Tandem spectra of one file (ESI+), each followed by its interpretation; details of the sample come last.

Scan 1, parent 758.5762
strong (>30%): 184.0742 [C5H15NO4P+]
medium (5-30%): 758.5781 [C42H81NO8P+ precursor] 756.5538 185.0790 124.9997 [C2H6O4P+]
weak (<5%): 754.5707 615.5677 614.5171 186.0757 86.0963
Identity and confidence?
A weak lead: PC 34:2, C42H80NO8P, [M+H]+. Confidence 0.52. Retention 593 s.

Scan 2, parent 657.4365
strong (>30%): 546.3135 545.3112 [C31H45O8+ loss of C8H16] 489.2522 323.1851 [C18H27O5+] 267.1236 [C14H19O5+] 163.1138
medium (5-30%): 527.3058 471.2362 [C27H35O7+ loss of C12H26O] 415.1766 [C23H27O7+] 219.1761
What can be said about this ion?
[M+H]+ of C39H60O8; best candidate, uncertain: CC(C)(C)c1cc(CCC(=O)OCC(CO)(CO)COC(=O)CCc2cc(C(C)(C)C)c(O)c(C(C)(C)C)c2)cc(C(C)(C)C)c1O. This scan alone may not settle the call. Confidence 0.58. Retention 582 s.
Structure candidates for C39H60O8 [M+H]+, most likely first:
- CC(C)(C)c1cc(CCC(=O)OCC(CO)(CO)COC(=O)CCc2cc(C(C)(C)C)c(O)c(C(C)(C)C)c2)cc(C(C)(C)C)c1O: 58%
- CC(C)(C)c1cc(CCC(=O)OCC(C)(COC(=O)CCc2cc(C(C)(C)C)c(O)c(C(C)(C)C)c2)C(O)O)cc(C(C)(C)C)c1O: 5%
- not listed: 37%

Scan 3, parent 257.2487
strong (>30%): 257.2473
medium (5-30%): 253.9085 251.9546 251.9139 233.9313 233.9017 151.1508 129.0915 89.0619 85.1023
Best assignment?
Composition C16H33O2+; not identified further. This scan alone may not settle the call. Retention 595 s.

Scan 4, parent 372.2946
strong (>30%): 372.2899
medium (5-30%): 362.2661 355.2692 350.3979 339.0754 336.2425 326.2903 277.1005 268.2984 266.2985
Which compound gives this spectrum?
Losses from the precursor: NH3 to 355.2692. No confident formula. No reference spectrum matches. Retention 586 s.

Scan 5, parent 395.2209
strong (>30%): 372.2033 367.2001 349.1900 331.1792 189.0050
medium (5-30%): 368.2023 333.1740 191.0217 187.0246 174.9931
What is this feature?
Probably not a sample metabolite as such: iron adduct ion, FeC17H38N3O2Na+. Confidence 0.70. Retention 597 s.

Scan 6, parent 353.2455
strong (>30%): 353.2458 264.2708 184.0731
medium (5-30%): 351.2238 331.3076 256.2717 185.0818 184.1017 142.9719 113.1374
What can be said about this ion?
No confident formula. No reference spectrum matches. Retention 591 s.

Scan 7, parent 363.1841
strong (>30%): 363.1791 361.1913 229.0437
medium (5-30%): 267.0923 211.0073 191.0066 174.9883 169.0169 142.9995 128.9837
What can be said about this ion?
No confident formula. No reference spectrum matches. Retention 590 s.

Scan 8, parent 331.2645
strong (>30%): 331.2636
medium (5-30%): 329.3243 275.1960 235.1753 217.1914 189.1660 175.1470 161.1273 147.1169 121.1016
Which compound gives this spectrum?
Composition C22H35O2+; not identified further. Retention 579 s.

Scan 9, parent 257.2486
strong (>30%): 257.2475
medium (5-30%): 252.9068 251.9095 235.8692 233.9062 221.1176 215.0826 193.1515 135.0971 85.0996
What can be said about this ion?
Tentative composition C16H33O2+. This scan alone may not settle the call. Much of the strong signal is not assigned to this ion. Retention 593 s.

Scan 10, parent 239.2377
strong (>30%): 239.2359 [C16H31O+ precursor] 221.2343 137.1310 123.1170 [C9H15+ loss of C7H16O] 109.1005 [C8H13+ loss of C8H18O] 97.1000 95.0851 [C7H11+ loss of C9H20O] 85.1019 [C6H13+ loss of C10H18O] 83.0854 [C6H11+ loss of C10H20O] 81.0708 [C6H9+ loss of C10H22O]
Identity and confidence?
Composition C16H31O+; not identified further. This scan alone may not settle the call. Confidence 0.96. Retention 598 s.

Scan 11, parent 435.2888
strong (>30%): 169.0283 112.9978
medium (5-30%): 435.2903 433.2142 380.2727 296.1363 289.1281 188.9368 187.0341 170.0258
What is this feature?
Tentative composition C22H44O6P+. This ion alone may not settle the call. Retention 580 s.

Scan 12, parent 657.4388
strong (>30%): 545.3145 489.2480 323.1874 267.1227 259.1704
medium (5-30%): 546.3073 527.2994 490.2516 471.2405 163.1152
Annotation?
Tentative composition C39H61O8+. This scan alone may not settle the call. Retention 583 s.

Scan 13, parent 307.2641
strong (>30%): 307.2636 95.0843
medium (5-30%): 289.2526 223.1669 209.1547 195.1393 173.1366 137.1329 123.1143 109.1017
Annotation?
Composition C20H35O2+; not identified further. Retention 589 s.

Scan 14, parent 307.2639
strong (>30%): 307.2634 [C20H35O2+ precursor]
medium (5-30%): 289.2556 223.1708 209.1531 [C13H21O2+ loss of C7H14] 177.1278 [C12H17O+ loss of C8H18O] 165.1640 [C12H21+ loss of C8H14O2] 137.1310 109.1009 [C8H13+ loss of C12H22O2] 95.0853 [C7H11+] 81.0700 [C6H9+]
Identity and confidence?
Composition C20H35O2+; not identified further. This scan alone may not settle the call. Confidence 0.98. Retention 590 s.

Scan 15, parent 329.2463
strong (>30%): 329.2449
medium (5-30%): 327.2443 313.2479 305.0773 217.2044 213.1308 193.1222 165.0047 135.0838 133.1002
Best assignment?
Composition C20H34NaO2+; not identified further. This ion alone may not settle the call. Retention 589 s.

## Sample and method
Species: Mus musculus
MS platform: Bruker impact HD (Q-TOF)
Time: embryonic day 17.5
Material: maternal small intestine
Title: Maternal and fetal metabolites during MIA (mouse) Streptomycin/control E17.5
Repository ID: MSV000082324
